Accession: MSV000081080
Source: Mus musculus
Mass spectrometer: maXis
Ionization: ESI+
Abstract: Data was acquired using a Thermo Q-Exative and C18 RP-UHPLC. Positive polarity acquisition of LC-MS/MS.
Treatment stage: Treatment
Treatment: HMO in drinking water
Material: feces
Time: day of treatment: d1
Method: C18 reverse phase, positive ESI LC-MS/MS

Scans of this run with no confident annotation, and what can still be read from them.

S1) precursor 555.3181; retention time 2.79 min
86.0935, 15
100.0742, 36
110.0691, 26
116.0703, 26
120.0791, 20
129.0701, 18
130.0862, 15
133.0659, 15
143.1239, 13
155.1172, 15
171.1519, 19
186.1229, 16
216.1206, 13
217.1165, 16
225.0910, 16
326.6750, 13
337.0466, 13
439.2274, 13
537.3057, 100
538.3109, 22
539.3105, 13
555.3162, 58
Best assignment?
Ranked ion formulas (unconfirmed): C30H43N4O6+ (score 0.11, explains 73%). Mass differences fit H2O to 537.3057. Small ions: 129.0701 C10H9+, 116.0703 C5H10NO2+.

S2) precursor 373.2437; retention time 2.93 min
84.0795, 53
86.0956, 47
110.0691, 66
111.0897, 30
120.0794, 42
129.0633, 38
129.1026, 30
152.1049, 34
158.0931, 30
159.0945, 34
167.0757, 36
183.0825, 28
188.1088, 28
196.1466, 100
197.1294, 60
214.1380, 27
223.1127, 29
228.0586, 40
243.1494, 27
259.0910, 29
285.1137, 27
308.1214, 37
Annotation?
Tentatively Gln-Leu-Ile, CCC(C)C(NC(=O)C(CC(C)C)NC(=O)C(N)CCC(N)=O)C(=O)O or a related isomer (C17H32N4O5, [M+H]+). This scan alone may not settle the call.
Possible structures for C17H32N4O5 [M+H]+ (probability): 0.12 Gln-Ile-Leu, CCC(C)C(NC(=O)C(N)CCC(N)=O)C(=O)NC(CC(C)C)C(=O)O; 0.11 Gln-Leu-Leu, CC(C)CC(NC(=O)C(CC(C)C)NC(=O)C(N)CCC(N)=O)C(=O)O; 0.07 Gln-Leu-Ile, CCC(C)C(NC(=O)C(CC(C)C)NC(=O)C(N)CCC(N)=O)C(=O)O; 0.06 Gln-Ile-Ile, CCC(C)C(NC(=O)C(NC(=O)C(N)CCC(N)=O)C(C)CC)C(=O)O; 0.64 something else
Assigned peaks: 84.0795 C5H10N+; 86.0956 C5H12N+; 120.0794 C8H10N+; 129.1026 C6H13N2O+; 158.0931 C6H12N3O2+; 197.1294 C10H17N2O2+; 243.1494 C15H19N2O+

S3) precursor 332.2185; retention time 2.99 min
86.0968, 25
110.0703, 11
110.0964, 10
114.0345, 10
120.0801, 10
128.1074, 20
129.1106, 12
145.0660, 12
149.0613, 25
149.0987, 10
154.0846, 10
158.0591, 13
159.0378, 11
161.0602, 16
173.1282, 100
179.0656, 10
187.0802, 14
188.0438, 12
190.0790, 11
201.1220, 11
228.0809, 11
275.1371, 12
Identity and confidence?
Best ion formula, uncertain: C15H30N3O5+. This scan alone may not settle the call.
Possible structures for C15H29N3O5 [M+H]+ (probability): 0.13 Ser-Leu-Leu, CC(C)CC(NC(=O)C(CC(C)C)NC(=O)C(N)CO)C(=O)O; 0.10 Ser-Ile-Ile, CCC(C)C(NC(=O)C(NC(=O)C(N)CO)C(C)CC)C(=O)O; 0.06 Ser-Ile-Leu, CCC(C)C(NC(=O)C(N)CO)C(=O)NC(CC(C)C)C(=O)O; 0.05 Thr-Val-Ile, CCC(C)C(NC(=O)C(NC(=O)C(N)C(C)O)C(C)C)C(=O)O; 0.05 Ser-Leu-Ile, CCC(C)C(NC(=O)C(CC(C)C)NC(=O)C(N)CO)C(=O)O; 0.61 something else
Assigned peaks: 86.0968 C5H12N+; 110.0703 C5H8N3+; 110.0964 C7H12N+; 120.0801 C8H10N+; 128.1074 C7H14NO+; 145.0660 C10H9O+; 158.0591 C10H8NO+; 161.0602 C10H9O2+; 173.1282 C8H17N2O2+; 179.0656 C5H11N2O5+; 201.1220 C9H17N2O3+

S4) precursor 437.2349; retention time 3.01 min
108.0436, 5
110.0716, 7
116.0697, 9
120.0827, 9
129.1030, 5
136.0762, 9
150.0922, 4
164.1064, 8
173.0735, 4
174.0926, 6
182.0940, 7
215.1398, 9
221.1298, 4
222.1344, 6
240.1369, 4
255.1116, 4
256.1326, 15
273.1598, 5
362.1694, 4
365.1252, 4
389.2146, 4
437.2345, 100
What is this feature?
Small ions: 150.0922 C9H12NO+, 116.0697 C5H10NO2+.

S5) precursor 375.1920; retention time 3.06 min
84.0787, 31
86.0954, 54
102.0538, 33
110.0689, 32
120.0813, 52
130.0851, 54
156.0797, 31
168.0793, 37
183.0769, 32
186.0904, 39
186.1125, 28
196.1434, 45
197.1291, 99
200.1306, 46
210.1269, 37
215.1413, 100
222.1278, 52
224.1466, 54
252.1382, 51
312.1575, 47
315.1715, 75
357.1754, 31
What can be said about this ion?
Best ion formula, uncertain: C20H27N2O5+.
Assigned peaks: 86.0954 C5H12N+; 102.0538 C4H8NO2+; 120.0813 C8H10N+; 130.0851 C6H12NO2+; 156.0797 C11H10N+; 168.0793 C12H10N+; 183.0769 C8H11N2O3+; 186.0904 C12H12NO+; 186.1125 C9H16NO3+; 197.1291 C10H17N2O2+; 210.1269 C15H16N+; 215.1413 C15H19O+; 222.1278 C16H16N+; 252.1382 C17H18NO+; 312.1575 C19H22NO3+ (CH5NO2 lost); 315.1715 C18H23N2O3+ (C2H4O2 lost)

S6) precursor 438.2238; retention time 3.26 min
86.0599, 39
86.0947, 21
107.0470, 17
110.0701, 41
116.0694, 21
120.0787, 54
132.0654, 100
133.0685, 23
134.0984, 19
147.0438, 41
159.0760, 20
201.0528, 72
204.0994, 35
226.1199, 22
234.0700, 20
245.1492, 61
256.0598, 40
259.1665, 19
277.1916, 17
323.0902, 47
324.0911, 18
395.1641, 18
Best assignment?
Best ion formula, uncertain: C26H32NO5+. This scan alone may not settle the call.
Assigned peaks: 86.0599 C4H8NO+; 116.0694 C5H10NO2+; 132.0654 C5H10NO3+; 147.0438 C9H7O2+; 201.0528 C12H9O3+; 256.0598 C14H10NO4+; 323.0902 C19H15O5+

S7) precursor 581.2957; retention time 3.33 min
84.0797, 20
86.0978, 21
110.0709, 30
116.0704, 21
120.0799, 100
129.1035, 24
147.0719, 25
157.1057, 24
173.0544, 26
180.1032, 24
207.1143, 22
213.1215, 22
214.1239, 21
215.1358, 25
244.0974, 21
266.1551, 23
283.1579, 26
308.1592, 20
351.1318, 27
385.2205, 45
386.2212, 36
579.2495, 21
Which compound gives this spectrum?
Small ions: 173.0544 C6H9N2O4+, 129.1035 C6H13N2O+, 116.0704 C5H10NO2+, 86.0978 C5H12N+, 84.0797 C5H10N+. Possible markers: 86.0978 (leucine or isoleucine immonium), 84.0797 (lysine or pipecolate immonium).

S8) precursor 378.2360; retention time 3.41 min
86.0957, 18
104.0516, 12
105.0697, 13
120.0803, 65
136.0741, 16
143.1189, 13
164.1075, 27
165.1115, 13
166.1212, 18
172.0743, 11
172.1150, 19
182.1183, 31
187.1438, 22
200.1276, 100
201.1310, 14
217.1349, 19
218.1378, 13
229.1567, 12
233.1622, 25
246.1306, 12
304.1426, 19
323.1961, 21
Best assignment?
Ion C20H32N3O4+, likely [M+H]+ of C20H31N3O4; structure open. This scan alone may not settle the call.
Possible structures for C20H31N3O4 [M+H]+ (probability): 0.05 Phe-Leu-Val, CC(C)CC(NC(=O)C(N)Cc1ccccc1)C(=O)NC(C(=O)O)C(C)C; 0.03 Ile-Phe-Val, CCC(C)C(N)C(=O)NC(Cc1ccccc1)C(=O)NC(C(=O)O)C(C)C; 0.03 Phe-Ile-Val, CCC(C)C(NC(=O)C(N)Cc1ccccc1)C(=O)NC(C(=O)O)C(C)C; 0.89 something else
Assigned peaks: 86.0957 C5H12N+; 105.0697 C8H9+; 120.0803 C8H10N+; 143.1189 C7H15N2O+; 164.1075 C10H14NO+; 166.1212 C10H16NO+; 172.0743 C11H10NO+; 182.1183 C10H16NO2+; 187.1438 C9H19N2O2+; 200.1276 C10H18NO3+; 217.1349 C13H17N2O+; 218.1378 C10H20NO4+; 323.1961 C17H27N2O4+ (C3H5N lost)

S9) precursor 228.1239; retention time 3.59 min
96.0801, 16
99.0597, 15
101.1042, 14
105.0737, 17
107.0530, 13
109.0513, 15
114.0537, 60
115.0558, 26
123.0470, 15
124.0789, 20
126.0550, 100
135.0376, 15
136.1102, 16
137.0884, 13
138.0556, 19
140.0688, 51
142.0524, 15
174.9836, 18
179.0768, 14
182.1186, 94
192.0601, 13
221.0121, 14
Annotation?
Ion formula C11H18NO4+; adduct and structure open. Much of the strong signal is not assigned to this ion.

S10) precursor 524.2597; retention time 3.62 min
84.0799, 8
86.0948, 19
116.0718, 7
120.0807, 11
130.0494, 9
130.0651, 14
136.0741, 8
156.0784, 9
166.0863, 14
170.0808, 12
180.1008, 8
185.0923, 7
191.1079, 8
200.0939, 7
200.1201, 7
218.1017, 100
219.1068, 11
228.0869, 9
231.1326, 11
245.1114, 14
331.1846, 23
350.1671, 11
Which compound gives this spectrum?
Small ions: 130.0651 C9H8N+, 120.0807 C8H10N+, 116.0718 C5H10NO2+, 84.0799 C5H10N+.

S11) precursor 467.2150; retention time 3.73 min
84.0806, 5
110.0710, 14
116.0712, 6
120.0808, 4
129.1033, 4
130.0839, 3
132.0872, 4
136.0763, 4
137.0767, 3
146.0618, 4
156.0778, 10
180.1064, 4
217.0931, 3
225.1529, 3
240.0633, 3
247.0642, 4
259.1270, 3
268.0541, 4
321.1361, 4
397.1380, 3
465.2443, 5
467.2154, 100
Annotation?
Best ion formula, uncertain: C24H32N2NaO6+. Another ion of the same compound would help confirm this.
Assigned peaks: 84.0806 C5H10N+; 116.0712 C5H10NO2+; 120.0808 C8H10N+; 129.1033 C6H13N2O+; 136.0763 C8H10NO+; 156.0778 C9H11NNa+; 217.0931 C10H14N2NaO2+; 397.1380 C19H22N2NaO6+ (C5H10 lost); 467.2154 C24H32N2NaO6+ (precursor)

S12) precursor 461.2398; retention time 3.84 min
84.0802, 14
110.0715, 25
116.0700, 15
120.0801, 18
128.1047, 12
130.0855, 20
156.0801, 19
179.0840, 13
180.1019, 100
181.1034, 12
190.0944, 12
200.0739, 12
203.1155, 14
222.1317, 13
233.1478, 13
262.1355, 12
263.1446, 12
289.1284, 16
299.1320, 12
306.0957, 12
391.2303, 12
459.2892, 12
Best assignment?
Ranked ion formulas (unconfirmed): C23H33N4O6+ (score 0.11, explains 92%). Small ions: 116.0700 C5H10NO2+, 84.0802 C5H10N+.

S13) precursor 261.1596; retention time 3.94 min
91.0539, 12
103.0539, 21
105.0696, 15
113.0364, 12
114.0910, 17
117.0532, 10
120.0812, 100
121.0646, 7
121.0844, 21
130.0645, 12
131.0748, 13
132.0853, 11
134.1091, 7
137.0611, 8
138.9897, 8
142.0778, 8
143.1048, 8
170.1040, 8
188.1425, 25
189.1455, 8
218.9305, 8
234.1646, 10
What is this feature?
Best ion formula, uncertain: C15H21N2O2+. May be an in-source fragment.
Assigned peaks: 91.0539 C7H7+; 103.0539 C8H7+; 105.0696 C8H9+; 114.0910 C6H12NO+; 120.0812 C8H10N+; 121.0646 C8H9O+; 130.0645 C9H8N+; 137.0611 C8H9O2+; 188.1425 C13H18N+ (C2H3NO2 lost)

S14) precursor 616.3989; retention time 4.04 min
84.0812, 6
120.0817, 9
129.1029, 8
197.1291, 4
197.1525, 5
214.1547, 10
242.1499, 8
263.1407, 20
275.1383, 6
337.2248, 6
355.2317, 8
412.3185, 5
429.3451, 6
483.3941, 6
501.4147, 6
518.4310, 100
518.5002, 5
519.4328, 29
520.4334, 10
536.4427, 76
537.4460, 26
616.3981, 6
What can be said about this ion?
Ion C31H58N3O7S+, likely [M+H]+ of C31H57N3O7S; structure open. This scan alone may not settle the call.
Possible structures for C31H57N3O7S [M+H]+ (probability): 0.05 CC(CCC(=O)NCCCCNCCCN)C1CCC2C3C(O)CC4CC(OS(=O)(=O)O)CCC4(C)C3CC(O)C12C (in silico); 0.05 CC(CCC(=O)NCCCNCCCCN)C1CCC2C3C(O)CC4CC(OS(=O)(=O)O)CCC4(C)C3CC(O)C12C (in silico); 0.90 something else
Assigned peaks: 84.0812 C5H10N+; 120.0817 C8H10N+; 129.1029 C6H13N2O+; 197.1291 C10H17N2O2+; 197.1525 C12H21O2+; 214.1547 C10H20N3O2+; 242.1499 C11H20N3O3+; 275.1383 C15H19N2O3+; 355.2317 C20H35O3S+; 412.3185 C22H42N3O4+; 429.3451 C27H45N2O2+; 483.3941 C28H55N2O2S+; 501.4147 C29H57O6+; 518.4310 C31H56N3O3+ (H2O4S lost); 536.4427 C31H58N3O4+ (SO3 lost); 616.3981 C31H58N3O7S+ (precursor)

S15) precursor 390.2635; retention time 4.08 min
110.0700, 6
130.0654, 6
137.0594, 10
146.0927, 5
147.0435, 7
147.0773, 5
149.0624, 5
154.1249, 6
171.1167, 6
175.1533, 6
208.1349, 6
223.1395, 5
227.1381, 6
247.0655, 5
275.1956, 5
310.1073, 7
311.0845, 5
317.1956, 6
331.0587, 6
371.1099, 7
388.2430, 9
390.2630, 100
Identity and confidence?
Best ion formula, uncertain: C23H36NO4+. This scan alone may not settle the call.

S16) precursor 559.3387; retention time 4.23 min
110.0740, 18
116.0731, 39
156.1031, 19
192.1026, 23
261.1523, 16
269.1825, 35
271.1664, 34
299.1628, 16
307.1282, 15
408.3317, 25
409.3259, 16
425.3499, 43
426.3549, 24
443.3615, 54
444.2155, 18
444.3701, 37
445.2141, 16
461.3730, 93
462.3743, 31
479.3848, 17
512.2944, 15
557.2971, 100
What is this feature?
Ion C28H51N2O7S+, likely [M+H]+ of C28H50N2O7S; structure open. Class: Steroids and steroid derivatives. This scan alone may not settle the call.
Possible structures for C28H50N2O7S [M+H]+ (probability): 0.14 CC(CCC(=O)NCCCCN)C1CCC2C3C(O)CC4CC(OS(=O)(=O)O)CCC4(C)C3CC(O)C12C (in silico); 0.03 CC(CCC(=O)NCCCCN)C1CCC2C3C(O)CC4CC(O)CCC4(C)C3CC(OS(=O)(=O)O)C12C (in silico); 0.83 something else
Assigned peaks: 156.1031 C8H14NO2+; 192.1026 C11H14NO2+; 261.1523 C13H25O3S+; 271.1664 C13H23N2O4+; 426.3549 C25H48NO4+; 444.3701 C25H50NO5+; 461.3730 C28H49N2O3+ (H2O4S lost); 479.3848 C28H51N2O4+ (SO3 lost)

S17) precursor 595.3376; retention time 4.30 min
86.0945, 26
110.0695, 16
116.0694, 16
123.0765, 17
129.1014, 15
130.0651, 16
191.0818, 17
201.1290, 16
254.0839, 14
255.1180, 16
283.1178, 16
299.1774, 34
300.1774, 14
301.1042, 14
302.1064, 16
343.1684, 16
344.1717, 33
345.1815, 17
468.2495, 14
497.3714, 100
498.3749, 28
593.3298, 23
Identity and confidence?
Small ions: 130.0651 C9H8N+, 116.0694 C5H10NO2+. Possible markers: 130.0651 (indole methylene).

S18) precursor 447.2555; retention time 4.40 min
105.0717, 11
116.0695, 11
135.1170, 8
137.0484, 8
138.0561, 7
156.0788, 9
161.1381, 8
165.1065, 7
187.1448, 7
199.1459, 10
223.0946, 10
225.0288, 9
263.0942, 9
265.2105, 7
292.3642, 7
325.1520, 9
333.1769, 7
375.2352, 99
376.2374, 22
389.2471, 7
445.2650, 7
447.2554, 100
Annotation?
Small ions: 161.1381 C6H17N4O+, 135.1170 C10H15+, 116.0695 C5H10NO2+.

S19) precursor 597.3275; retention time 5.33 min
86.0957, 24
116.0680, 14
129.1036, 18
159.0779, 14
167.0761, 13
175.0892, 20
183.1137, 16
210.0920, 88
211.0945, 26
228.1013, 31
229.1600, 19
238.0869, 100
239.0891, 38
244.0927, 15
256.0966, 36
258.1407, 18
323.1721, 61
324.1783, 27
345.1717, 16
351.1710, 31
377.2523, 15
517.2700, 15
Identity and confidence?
Small ions: 129.1036 C6H13N2O+, 86.0957 C5H12N+. Possible markers: 86.0957 (leucine or isoleucine immonium).

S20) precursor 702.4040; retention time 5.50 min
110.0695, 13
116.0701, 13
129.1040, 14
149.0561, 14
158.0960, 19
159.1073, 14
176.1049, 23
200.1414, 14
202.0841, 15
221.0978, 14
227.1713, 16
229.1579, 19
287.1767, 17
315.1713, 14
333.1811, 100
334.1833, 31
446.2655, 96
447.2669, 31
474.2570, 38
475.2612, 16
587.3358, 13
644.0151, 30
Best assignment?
Small ions: 116.0701 C5H10NO2+.

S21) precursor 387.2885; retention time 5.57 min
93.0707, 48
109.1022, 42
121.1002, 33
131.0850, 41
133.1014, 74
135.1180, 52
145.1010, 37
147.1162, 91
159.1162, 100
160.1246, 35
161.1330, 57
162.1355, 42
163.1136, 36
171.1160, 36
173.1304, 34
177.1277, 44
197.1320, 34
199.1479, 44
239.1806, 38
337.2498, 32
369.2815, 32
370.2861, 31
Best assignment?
Tentatively COC(=O)CCC(C)C1CCC2C3C(O)C(O)C4CC(O)CCC4(C)C3CCC12C or a related isomer (C25H42O5, [M+H-2H2O]+). Class: Steroids and steroid derivatives.
Possible structures for C25H42O5 [M+H-2H2O]+ (probability): 0.18 COC(=O)CCC(C)C1CCC2C3C(O)C(O)C4CC(O)CCC4(C)C3CCC12C; 0.09 COC(=O)CCC(C)C1CCC2C3C(O)CC4(O)CC(O)CCC4(C)C3CCC12C; 0.73 something else
Assigned peaks: 93.0707 C7H9+; 109.1022 C8H13+; 121.1002 C9H13+; 131.0850 C10H11+; 133.1014 C10H13+; 135.1180 C10H15+; 145.1010 C11H13+; 147.1162 C11H15+; 159.1162 C12H15+; 161.1330 C12H17+; 171.1160 C13H15+; 177.1277 C12H17O+; 197.1320 C15H17+; 199.1479 C15H19+; 239.1806 C18H23+; 337.2498 C24H33O+ (CH6O2 lost); 369.2815 C25H37O2+ (H2O lost)

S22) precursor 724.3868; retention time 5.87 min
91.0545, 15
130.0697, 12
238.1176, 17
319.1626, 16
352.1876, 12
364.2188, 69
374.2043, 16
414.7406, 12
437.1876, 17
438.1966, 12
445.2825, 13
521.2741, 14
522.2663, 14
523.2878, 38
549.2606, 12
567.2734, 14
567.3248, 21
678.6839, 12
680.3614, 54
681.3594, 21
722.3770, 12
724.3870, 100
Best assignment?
Small ions: 91.0545 C7H7+. Possible markers: 91.0545 (benzyl or tropylium).
